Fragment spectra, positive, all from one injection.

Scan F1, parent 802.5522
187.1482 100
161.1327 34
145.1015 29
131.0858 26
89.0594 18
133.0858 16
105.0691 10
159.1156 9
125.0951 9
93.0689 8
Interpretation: Low-mass fragments fit 133.0858 C6H13O3+, 105.0691 C8H9+, 89.0594 C4H9O2+. Possible markers: 133.0858 (polyethylene glycol unit), 89.0594 (polyethylene glycol unit). Elutes at 1060 s.

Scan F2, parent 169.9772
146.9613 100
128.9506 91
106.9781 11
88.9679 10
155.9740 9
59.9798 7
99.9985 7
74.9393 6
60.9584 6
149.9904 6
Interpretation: Likely inorganic or metal-containing ion. Confidence 0.80. Elutes at 1065 s.

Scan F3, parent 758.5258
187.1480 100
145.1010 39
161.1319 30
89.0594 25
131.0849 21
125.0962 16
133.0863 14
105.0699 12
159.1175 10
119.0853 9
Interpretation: Tentative formulas, best first: C37H76NO14+, score 0.51. Top candidate: [M+NH4]+ of C37H72O14. Under C37H76NO14+: assigned ions: 187.1480 C14H19+, 161.1319 C12H17+, 145.1010 C11H13+, 133.0863 C6H13O3+, 131.0849 C10H11+, 125.0962 C8H13O+, 119.0853 C9H11+, 105.0699 C8H9+, 89.0594 C4H9O2+. Elutes at 1059 s.

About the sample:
Acquired on: Q Exactive
Sample metadata: run type: blank
Data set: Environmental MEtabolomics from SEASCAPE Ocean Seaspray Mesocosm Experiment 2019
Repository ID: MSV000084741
